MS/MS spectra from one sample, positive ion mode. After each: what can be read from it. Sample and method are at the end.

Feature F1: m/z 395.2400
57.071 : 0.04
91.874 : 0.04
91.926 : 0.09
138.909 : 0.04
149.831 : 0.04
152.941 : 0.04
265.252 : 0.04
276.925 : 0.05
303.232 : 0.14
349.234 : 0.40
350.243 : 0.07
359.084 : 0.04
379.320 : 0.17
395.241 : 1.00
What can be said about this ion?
Tentative composition C20H36NaO6+. Elutes at 6.8 min.
Fragment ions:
- 57.071 C4H9+
- 303.232 C20H31O2+ (H5NaO4 lost)
- 349.234 C19H34NaO4+ (CH2O2 lost)
- 395.241 precursor

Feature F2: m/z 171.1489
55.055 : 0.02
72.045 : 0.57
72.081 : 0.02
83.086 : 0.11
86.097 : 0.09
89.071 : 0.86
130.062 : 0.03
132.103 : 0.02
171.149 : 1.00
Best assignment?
Ion C9H19N2O+, likely [M+H]+ of C9H18N2O; structure open. Elutes at 6.9 min.
Structure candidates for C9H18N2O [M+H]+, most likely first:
- 0.28 3-Cyclohexyl-1,1-dimethylurea, CN(C)C(=O)NC1CCCCC1
- 0.72 other
Fragment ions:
- 72.045 C3H6NO+ (C6H13N lost)
- 83.086 C6H11+ (C3H8N2O lost)
- 86.097 C5H12N+ (C4H7NO lost)
- 89.071 C3H9N2O+ (C6H10 lost)
- 171.149 precursor

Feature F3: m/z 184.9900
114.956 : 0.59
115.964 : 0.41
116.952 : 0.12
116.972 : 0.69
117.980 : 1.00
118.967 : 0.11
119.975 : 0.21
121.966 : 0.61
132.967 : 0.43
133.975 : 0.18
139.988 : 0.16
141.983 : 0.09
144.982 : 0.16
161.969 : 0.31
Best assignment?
Reads as inorganic or metal-containing ion. Elutes at 6.9 min.

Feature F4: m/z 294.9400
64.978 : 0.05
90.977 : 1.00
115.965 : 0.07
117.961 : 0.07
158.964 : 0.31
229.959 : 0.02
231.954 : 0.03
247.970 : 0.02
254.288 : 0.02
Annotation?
Reads as inorganic or metal-containing ion. Elutes at 6.9 min.

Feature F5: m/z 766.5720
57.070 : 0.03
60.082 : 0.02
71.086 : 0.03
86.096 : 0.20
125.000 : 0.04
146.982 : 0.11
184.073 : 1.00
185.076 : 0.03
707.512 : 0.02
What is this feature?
Tentative composition C44H81NO7P+. Class: Glycerophospholipids. Elutes at 6.9 min.
Fragment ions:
- 86.096 C5H12N+
- 184.073 C5H15NO4P+

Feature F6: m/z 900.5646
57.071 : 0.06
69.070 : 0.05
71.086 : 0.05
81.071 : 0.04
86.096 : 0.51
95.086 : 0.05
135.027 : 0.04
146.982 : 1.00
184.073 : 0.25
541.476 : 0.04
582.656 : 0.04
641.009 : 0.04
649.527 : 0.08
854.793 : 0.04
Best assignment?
Tentative composition C49H84NNaO10P+. This ion alone may not settle the call. Elutes at 6.9 min.
Fragment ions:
- 57.071 C4H9+
- 69.070 C5H9+
- 71.086 C5H11+
- 86.096 C5H12N+
- 95.086 C7H11+
- 146.982 C2H5NaO4P+

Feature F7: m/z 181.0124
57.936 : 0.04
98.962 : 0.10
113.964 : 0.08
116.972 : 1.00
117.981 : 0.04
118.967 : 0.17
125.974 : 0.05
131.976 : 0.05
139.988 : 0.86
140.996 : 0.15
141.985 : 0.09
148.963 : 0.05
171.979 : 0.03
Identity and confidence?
Reads as inorganic or metal-containing ion. Elutes at 6.9 min.

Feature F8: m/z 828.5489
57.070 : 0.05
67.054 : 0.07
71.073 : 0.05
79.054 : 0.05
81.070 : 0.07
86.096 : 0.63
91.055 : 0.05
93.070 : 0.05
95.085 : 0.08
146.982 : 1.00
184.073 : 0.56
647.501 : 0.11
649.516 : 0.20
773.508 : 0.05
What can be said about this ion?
Ion C46H80NNaO8P+, likely [M+Na]+ of C46H80NO8P; structure open. Class: Glycerophospholipids. Elutes at 7.0 min.
Fragment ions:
- 57.070 C4H9+
- 67.054 C5H7+
- 79.054 C6H7+
- 81.070 C6H9+
- 86.096 C5H12N+
- 91.055 C7H7+
- 93.070 C7H9+
- 95.085 C7H11+
- 146.982 C2H5NaO4P+

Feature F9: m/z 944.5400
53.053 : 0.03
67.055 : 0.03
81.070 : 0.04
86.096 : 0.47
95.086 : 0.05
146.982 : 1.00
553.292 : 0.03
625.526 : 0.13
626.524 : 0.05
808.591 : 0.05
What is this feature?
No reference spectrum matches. Formula: undetermined. Small ions: 95.086 C7H11+, 86.096 C5H12N+. Commonly read as 86.096 (leucine or isoleucine immonium), though other structures fit. Elutes at 7.0 min.

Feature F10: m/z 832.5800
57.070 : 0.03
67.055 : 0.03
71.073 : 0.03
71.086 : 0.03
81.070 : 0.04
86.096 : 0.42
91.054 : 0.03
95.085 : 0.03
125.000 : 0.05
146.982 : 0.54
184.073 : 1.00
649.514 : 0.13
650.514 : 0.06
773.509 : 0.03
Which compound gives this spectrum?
Tentative composition C46H84NNaO8P+. Elutes at 7.0 min.
Fragment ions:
- 86.096 C5H12N+
- 146.982 C2H5NaO4P+

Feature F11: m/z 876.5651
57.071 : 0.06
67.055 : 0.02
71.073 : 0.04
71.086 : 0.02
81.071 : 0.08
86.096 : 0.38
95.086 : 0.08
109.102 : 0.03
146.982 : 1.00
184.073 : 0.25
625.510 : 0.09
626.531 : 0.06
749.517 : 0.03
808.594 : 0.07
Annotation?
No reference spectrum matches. Formula: undetermined. Small ions: 95.086 C7H11+, 86.096 C5H12N+, 81.071 C6H9+, 57.071 C4H9+. Elutes at 7.0 min.

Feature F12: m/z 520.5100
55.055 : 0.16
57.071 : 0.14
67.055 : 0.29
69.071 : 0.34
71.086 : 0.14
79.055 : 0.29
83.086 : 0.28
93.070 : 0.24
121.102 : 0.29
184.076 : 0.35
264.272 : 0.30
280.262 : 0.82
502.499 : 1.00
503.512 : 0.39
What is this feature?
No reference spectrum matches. Formula: undetermined. Precursor loses H2O to 502.499. Small ions: 93.070 C7H9+, 83.086 C6H11+, 79.055 C6H7+, 71.086 C5H11+, 69.071 C5H9+, 67.055 C5H7+, 57.071 C4H9+, 55.055 C4H7+. Elutes at 7.0 min.

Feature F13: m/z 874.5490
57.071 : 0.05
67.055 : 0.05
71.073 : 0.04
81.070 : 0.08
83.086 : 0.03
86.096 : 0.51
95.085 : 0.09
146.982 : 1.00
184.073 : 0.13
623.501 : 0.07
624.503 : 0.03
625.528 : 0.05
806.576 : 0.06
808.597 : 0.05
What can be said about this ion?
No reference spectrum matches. Formula: undetermined. Small ions: 95.085 C7H11+, 86.096 C5H12N+, 81.070 C6H9+. Elutes at 7.1 min.

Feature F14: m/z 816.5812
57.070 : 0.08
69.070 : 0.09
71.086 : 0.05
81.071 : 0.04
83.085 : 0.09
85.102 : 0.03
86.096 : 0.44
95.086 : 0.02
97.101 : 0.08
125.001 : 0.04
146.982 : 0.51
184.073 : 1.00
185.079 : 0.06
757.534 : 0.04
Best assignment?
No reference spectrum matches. Formula: undetermined. Small ions: 97.101 C7H13+, 86.096 C5H12N+, 83.085 C6H11+, 71.086 C5H11+, 69.070 C5H9+, 57.070 C4H9+. Elutes at 7.1 min.

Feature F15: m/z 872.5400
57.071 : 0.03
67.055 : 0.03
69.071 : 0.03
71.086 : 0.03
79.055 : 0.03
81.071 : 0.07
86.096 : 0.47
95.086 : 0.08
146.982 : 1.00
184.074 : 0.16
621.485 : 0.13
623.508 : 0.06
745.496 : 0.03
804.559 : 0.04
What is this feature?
Tentative composition C47H80NNaO10P+. This ion alone may not settle the call. Elutes at 7.1 min.
Fragment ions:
- 81.071 C6H9+
- 86.096 C5H12N+
- 95.086 C7H11+
- 146.982 C2H5NaO4P+

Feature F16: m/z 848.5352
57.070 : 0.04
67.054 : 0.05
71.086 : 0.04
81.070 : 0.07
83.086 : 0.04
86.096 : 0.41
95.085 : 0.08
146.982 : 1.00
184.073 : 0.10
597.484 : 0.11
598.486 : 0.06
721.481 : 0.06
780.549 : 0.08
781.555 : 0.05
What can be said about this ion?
Tentative composition C45H80NNaO10P+. This ion alone may not settle the call. Elutes at 7.1 min.
Fragment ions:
- 57.070 C4H9+
- 67.054 C5H7+
- 71.086 C5H11+
- 81.070 C6H9+
- 83.086 C6H11+
- 86.096 C5H12N+
- 95.085 C7H11+
- 146.982 C2H5NaO4P+

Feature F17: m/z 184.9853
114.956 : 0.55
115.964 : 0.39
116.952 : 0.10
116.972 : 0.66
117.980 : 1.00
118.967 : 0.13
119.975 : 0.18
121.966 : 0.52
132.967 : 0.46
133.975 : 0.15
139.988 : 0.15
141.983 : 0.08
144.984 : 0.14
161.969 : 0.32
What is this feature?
Reads as inorganic or metal-containing ion. Elutes at 7.2 min.

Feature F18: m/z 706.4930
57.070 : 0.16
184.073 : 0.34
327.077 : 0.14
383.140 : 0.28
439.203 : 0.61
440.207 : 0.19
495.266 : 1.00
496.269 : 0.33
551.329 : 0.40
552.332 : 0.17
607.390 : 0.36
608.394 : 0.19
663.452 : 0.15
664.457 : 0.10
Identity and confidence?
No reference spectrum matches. Formula: undetermined. Small ions: 57.070 C4H9+. Elutes at 7.2 min.

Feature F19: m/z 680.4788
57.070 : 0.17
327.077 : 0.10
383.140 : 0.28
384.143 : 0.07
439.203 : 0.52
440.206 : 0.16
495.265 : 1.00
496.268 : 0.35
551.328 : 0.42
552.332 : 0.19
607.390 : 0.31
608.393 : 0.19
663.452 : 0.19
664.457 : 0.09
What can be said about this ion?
Likely Tris(2,4-di-tert-butylphenyl)phosphate, CC(C)(C)c1ccc(OP(=O)(Oc2ccc(C(C)(C)C)cc2C(C)(C)C)Oc2ccc(C(C)(C)C)cc2C(C)(C)C)c(C(C)(C)C)c1 (C42H63O4P, [M+NH4]+). Elutes at 7.2 min.
Structure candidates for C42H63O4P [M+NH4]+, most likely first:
- 0.78 Tris(2,4-di-tert-butylphenyl)phosphate, CC(C)(C)c1ccc(OP(=O)(Oc2ccc(C(C)(C)C)cc2C(C)(C)C)Oc2ccc(C(C)(C)C)cc2C(C)(C)C)c(C(C)(C)C)c1
- 0.22 other
Fragment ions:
- 57.070 C4H9+ (*C(C)(C)C)
- 327.077 C18H16O4P+
- 383.140 C22H24O4P+
- 439.203 C26H32O4P+
- 495.265 C30H40O4P+
- 551.328 C34H48O4P+
- 607.390 C38H56O4P+ (C4H11N lost)
- 663.452 C42H64O4P+ (NH3 lost)

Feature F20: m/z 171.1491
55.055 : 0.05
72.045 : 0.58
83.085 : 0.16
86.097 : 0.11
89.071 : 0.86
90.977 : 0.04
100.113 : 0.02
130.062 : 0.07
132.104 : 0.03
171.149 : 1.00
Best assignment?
Ion C9H19N2O+, likely [M+H]+ of C9H18N2O; structure open. Elutes at 7.3 min.
Structure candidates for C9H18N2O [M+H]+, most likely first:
- 0.27 3-Cyclohexyl-1,1-dimethylurea, CN(C)C(=O)NC1CCCCC1
- 0.73 other
Fragment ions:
- 55.055 C4H7+
- 72.045 C3H6NO+ (C6H13N lost)
- 83.085 C6H11+ (C3H8N2O lost)
- 86.097 C5H12N+ (C4H7NO lost)
- 89.071 C3H9N2O+ (C6H10 lost)
- 171.149 precursor

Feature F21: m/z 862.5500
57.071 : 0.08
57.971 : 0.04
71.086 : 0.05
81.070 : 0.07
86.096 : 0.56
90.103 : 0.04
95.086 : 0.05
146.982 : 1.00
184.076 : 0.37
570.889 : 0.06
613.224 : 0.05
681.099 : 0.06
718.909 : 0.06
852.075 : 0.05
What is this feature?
Tentative composition C46H82NNaO10P+. This ion alone may not settle the call. Elutes at 7.3 min.
Fragment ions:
- 57.071 C4H9+
- 71.086 C5H11+
- 81.070 C6H9+
- 86.096 C5H12N+
- 95.086 C7H11+
- 146.982 C2H5NaO4P+
- 184.076 C12H10NO+

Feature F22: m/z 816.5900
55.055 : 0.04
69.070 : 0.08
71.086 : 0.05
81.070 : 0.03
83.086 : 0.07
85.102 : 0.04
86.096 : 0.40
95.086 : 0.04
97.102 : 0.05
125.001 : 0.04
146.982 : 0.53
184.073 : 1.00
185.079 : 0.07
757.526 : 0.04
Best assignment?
Tentative composition C46H84NNaO7P+. Elutes at 7.3 min.
Fragment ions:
- 55.055 C4H7+
- 69.070 C5H9+
- 71.086 C5H11+
- 83.086 C6H11+
- 85.102 C6H13+
- 86.096 C5H12N+
- 97.102 C7H13+
- 146.982 C2H5NaO4P+

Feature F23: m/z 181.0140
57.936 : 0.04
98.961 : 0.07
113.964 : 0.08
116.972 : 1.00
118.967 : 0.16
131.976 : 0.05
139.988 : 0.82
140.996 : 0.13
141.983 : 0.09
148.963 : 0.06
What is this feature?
Reads as inorganic or metal-containing ion. Elutes at 7.3 min.

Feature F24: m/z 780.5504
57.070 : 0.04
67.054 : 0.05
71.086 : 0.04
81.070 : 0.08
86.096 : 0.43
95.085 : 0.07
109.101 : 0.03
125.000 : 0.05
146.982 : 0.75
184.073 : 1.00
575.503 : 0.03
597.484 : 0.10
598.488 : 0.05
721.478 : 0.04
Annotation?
Tentatively the lipid PC 36:5 (C44H78NO8P, [M+H]+). Elutes at 7.3 min.
Fragment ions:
- 57.070 C4H9+
- 67.054 C5H7+
- 81.070 C6H9+
- 86.096 C5H12N+
- 95.085 C7H11+
- 125.000 C2H6O4P+
- 184.073 C5H15NO4P+

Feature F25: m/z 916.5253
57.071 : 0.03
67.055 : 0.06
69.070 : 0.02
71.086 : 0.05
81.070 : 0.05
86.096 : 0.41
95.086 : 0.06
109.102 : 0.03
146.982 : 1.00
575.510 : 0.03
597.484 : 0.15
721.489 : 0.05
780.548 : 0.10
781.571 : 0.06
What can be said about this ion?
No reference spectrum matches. Formula: undetermined. Small ions: 95.086 C7H11+, 86.096 C5H12N+, 81.070 C6H9+, 71.086 C5H11+, 67.055 C5H7+. Elutes at 7.3 min.

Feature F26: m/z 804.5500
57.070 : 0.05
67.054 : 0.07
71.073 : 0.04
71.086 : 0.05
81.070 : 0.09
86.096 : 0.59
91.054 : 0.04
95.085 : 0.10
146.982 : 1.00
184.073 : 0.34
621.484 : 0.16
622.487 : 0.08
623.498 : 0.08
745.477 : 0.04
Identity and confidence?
Ion C44H80NNaO8P+, likely [M+Na]+ of C44H80NO8P; structure open. Elutes at 7.4 min.
Fragment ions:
- 57.070 C4H9+
- 67.054 C5H7+
- 71.086 C5H11+
- 81.070 C6H9+
- 86.096 C5H12N+
- 91.054 C7H7+
- 95.085 C7H11+
- 146.982 C2H5NaO4P+
- 745.477 C41H71NaO8P+ (C3H9N lost)

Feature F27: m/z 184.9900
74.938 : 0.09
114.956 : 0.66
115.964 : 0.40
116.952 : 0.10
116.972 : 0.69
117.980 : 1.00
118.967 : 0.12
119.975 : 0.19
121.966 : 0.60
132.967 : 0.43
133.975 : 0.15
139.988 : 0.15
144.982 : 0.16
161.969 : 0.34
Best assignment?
Reads as inorganic or metal-containing ion. Elutes at 7.4 min.

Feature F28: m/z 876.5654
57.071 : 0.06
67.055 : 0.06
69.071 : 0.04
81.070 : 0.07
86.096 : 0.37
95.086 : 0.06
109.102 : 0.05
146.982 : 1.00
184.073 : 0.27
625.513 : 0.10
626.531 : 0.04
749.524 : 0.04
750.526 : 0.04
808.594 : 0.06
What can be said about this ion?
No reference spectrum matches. Formula: undetermined. Small ions: 109.102 C8H13+, 95.086 C7H11+, 86.096 C5H12N+, 81.070 C6H9+, 67.055 C5H7+, 57.071 C4H9+. Elutes at 7.4 min.

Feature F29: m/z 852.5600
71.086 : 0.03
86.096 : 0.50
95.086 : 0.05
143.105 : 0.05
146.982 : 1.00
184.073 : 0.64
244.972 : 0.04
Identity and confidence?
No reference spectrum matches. Formula: undetermined. Small ions: 95.086 C7H11+, 86.096 C5H12N+. Elutes at 7.5 min.

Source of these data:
Sample origin: Homo sapiens
MS platform: Q Exactive
Preparation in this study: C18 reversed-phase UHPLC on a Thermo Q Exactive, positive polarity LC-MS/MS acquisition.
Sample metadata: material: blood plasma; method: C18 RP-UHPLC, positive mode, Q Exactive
Title: ONR HumanStudy
MassIVE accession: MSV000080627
